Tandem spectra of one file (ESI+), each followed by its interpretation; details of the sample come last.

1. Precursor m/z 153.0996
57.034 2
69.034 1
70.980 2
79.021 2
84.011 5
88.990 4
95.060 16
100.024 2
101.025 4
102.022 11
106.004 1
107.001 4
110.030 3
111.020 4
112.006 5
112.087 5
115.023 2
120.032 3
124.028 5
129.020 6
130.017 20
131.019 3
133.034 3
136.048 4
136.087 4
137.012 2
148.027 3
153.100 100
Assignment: Composition C6H14N2NaO+; not identified further. Another ion of the same compound would help confirm this. Elutes at 0.3 min.

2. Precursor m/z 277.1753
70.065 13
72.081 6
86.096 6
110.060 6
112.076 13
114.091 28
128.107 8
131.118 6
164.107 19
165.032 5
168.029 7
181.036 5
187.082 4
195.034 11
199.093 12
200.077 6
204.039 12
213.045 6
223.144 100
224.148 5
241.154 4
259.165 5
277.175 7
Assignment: Ion formula probably C12H25N2O5+. Elutes at 0.3 min.
Assigned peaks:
- m/z 277.175 C12H25N2O5+ precursor
- m/z 259.165 C12H23N2O4+ (H2O lost)
- m/z 241.154 C12H21N2O3+ (2 H2O lost)
- m/z 223.144 C12H19N2O2+ (3 H2O lost)
- m/z 164.107 C10H14NO+ (C2H11NO4 lost)
- m/z 131.118 C6H15N2O+ (C6H10O4 lost)
- m/z 128.107 C7H14NO+ (C5H11NO4 lost)
- m/z 114.091 C6H12NO+ (C6H13NO4 lost)
- m/z 112.076 C6H10NO+ (C6H15NO4 lost)
- m/z 110.060 C6H8NO+ (C6H17NO4 lost)
- m/z 86.096 C5H12N+ (C7H13NO5 lost)
- m/z 72.081 C4H10N+
- m/z 70.065 C4H8N+

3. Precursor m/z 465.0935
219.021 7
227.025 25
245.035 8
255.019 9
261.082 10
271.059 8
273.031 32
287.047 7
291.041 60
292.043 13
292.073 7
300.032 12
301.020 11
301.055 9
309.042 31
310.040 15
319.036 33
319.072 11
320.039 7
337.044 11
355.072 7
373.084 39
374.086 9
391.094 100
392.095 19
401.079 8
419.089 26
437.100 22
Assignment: Neutral losses: CO to 437.100, CH2O2 to 419.089, C2H2O3 to 391.094, C6H10O4 to 319.036. Candidate ion formulas, none certain: C18H22N2NaO9S+ (score 0.33, explains 100%). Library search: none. Elutes at 0.3 min.

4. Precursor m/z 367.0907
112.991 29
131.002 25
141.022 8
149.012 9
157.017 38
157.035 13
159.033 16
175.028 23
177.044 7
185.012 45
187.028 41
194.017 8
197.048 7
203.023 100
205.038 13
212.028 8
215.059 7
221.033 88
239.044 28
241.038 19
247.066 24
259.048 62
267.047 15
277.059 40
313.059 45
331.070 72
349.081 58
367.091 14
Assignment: Neutral losses: H2O to 349.081, 2 H2O to 331.070, 3 H2O to 313.059, C6H10O4 to 221.033. No formula scored well. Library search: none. Elutes at 0.3 min.

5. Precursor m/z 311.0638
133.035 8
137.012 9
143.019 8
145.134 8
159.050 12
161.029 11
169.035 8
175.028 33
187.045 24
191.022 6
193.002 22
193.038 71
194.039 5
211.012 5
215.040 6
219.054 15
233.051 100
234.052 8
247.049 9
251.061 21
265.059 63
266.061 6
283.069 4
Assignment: Ion formula probably C11H16KN2O6+. Another ion of the same compound would help confirm this. Elutes at 0.3 min.
Assigned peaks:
- m/z 283.069 C10H16KN2O5+ (CO lost)
- m/z 265.059 C10H14KN2O4+ (CH2O2 lost)
- m/z 247.049 C10H12KN2O3+ (CH2O2 + H2O lost)
- m/z 219.054 C9H12KN2O2+ (C2H4O4 lost)
- m/z 211.012 C6H8KN2O4+ (C5H8O2 lost)
- m/z 193.038 C7H10KN2O2+ (C4H6O4 lost)
- m/z 193.002 C6H6KN2O3+ (C5H10O3 lost)
- m/z 191.022 C7H8KN2O2+ (C4H8O4 lost)
- m/z 175.028 C7H8KN2O+ (C4H8O5 lost)
- m/z 137.012 C4H6KN2O+ (C7H10O5 lost)

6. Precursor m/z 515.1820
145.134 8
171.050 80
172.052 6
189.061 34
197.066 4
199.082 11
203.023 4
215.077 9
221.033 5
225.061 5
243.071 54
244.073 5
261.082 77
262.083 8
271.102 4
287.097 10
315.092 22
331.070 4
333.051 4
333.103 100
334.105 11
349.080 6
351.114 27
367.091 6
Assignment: Small ions: 145.134 C7H17N2O+. Candidate ion formulas, none certain: C24H32N2NaO7S+ (score 0.15, explains 100%); C19H36N2O10PS+ (score 0.12, explains 97%). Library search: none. Elutes at 0.3 min.

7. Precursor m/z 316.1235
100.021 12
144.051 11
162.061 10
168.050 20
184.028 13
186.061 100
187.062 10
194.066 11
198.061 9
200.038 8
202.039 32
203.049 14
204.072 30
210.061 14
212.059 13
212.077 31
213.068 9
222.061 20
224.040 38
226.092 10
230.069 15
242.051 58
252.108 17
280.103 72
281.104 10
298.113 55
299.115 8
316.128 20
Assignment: Neutral losses: H2O to 298.113, 2 H2O to 280.103, CH2O2 + H2O to 252.108. No formula scored well. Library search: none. Elutes at 0.4 min.

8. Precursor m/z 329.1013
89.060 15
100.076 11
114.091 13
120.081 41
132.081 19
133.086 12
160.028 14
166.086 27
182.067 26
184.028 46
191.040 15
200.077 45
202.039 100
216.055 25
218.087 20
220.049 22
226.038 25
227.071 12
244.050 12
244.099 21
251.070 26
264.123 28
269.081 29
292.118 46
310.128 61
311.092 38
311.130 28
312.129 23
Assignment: Neutral losses: H2O to 311.092, C2H4O2 to 269.081. Small ions: 132.081 C9H10N+, 120.081 C8H10N+, 114.091 C6H12NO+, 100.076 C5H10NO+, 89.060 C4H9O2+. No formula scored well. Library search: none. Elutes at 0.4 min.

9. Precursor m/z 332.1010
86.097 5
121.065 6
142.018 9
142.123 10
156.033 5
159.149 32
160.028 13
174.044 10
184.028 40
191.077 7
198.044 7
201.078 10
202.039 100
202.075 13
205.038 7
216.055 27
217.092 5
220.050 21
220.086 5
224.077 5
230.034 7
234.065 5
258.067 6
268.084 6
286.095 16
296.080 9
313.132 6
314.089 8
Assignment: Neutral losses: CH2O2 to 286.095. Small ions: 142.123 C8H16NO+, 121.065 C8H9O+, 86.097 C5H12N+. Candidate ion formulas, none certain: C13H19ClN3O5+ (score 0.20, explains 93%). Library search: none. Elutes at 0.4 min.

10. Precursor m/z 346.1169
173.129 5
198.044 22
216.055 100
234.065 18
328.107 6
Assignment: Candidate ion formulas, none certain: C11H26NO7P2+ (score 0.51, explains 90%). Top candidate: [M+H]+ of C11H25NO7P2. If C11H26NO7P2+: assigned ions: 328.107 C11H24NO6P2+, 234.065 C5H18NO5P2+, 216.055 C5H16NO4P2+, 198.044 C5H14NO3P2+. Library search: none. Elutes at 0.5 min.

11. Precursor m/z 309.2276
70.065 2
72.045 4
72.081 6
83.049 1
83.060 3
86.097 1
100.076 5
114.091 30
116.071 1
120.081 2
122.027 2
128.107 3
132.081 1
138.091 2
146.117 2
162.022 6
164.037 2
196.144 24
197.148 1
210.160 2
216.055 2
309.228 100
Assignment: Small ions: 146.117 C7H16NO2+, 138.091 C8H12NO+, 128.107 C7H14NO+, 120.081 C8H10N+, 114.091 C6H12NO+, 100.076 C5H10NO+, 83.060 C4H7N2+, 72.081 C4H10N+, 72.045 C3H6NO+, 70.065 C4H8N+. Candidate ion formulas, none certain: C16H29N4O2+ (score 0.11, explains 83%). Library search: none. Elutes at 0.5 min.

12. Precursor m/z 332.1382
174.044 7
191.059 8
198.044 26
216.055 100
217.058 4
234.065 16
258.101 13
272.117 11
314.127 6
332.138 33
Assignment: Neutral losses: C2H4O2 to 272.117. No formula scored well. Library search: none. Elutes at 0.5 min.

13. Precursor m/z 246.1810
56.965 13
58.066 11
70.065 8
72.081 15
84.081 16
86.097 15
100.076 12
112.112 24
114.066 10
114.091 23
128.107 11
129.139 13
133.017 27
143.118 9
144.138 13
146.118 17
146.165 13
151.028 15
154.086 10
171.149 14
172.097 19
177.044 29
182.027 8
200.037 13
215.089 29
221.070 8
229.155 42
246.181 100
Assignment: Ion formula probably C11H24N3O3+. Elutes at 0.5 min.
Structure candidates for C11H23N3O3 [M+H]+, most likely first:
- N8-succinylspermidine, NCCCNCCCCNC(=O)CCC(=O)O: 20%
- something else: 80%
Assigned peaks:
- m/z 246.181 C11H24N3O3+ precursor
- m/z 229.155 C11H21N2O3+ (NH3 lost)
- m/z 172.097 C8H14NO3+ (C3H10N2 lost)
- m/z 171.149 C9H19N2O+ (C2H5NO2 lost)
- m/z 154.086 C8H12NO2+ (C3H12N2O lost)
- m/z 146.165 C7H20N3+ (C4H4O3 lost)
- m/z 146.118 C7H16NO2+ (C4H8N2O lost)
- m/z 144.138 C8H18NO+ (C3H6N2O2 lost)
- m/z 143.118 C7H15N2O+ (C4H9NO2 lost)
- m/z 129.139 C7H17N2+ (C4H7NO3 lost)
- m/z 128.107 C7H14NO+ (C4H10N2O2 lost)
- m/z 114.091 C6H12NO+ (C5H12N2O2 lost)
- m/z 114.066 C4H8N3O+ (C7H16O2 lost)
- m/z 112.112 C7H14N+ (C4H10N2O3 lost)
- m/z 100.076 C5H10NO+ (C6H14N2O2 lost)
- m/z 86.097 C5H12N+ (C6H12N2O3 lost)
- m/z 84.081 C5H10N+ (C6H14N2O3 lost)
- m/z 72.081 C4H10N+ (C7H14N2O3 lost)
- m/z 70.065 C4H8N+ (C7H16N2O3 lost)
- m/z 58.066 C3H8N+ (C8H16N2O3 lost)

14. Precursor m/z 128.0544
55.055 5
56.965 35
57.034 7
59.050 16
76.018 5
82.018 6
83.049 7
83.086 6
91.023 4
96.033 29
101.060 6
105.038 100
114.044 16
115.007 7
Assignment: Small ions: 59.050 C3H7O+. No formula scored well. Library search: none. Elutes at 0.6 min.

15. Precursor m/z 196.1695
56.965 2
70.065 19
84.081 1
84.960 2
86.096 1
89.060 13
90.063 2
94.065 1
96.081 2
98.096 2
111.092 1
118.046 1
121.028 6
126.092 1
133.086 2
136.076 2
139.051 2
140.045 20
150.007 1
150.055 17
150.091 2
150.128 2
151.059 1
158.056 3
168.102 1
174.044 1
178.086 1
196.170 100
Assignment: Ion C12H22NO+, likely [M+H]+ of C12H21NO; structure open. Elutes at 0.7 min.

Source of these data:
Source: Homo sapiens
Instrument: Q Exactive
Study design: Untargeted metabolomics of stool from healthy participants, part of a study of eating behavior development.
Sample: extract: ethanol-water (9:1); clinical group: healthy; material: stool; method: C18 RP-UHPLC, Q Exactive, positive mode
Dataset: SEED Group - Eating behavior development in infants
Keywords: Metabolomics
MassIVE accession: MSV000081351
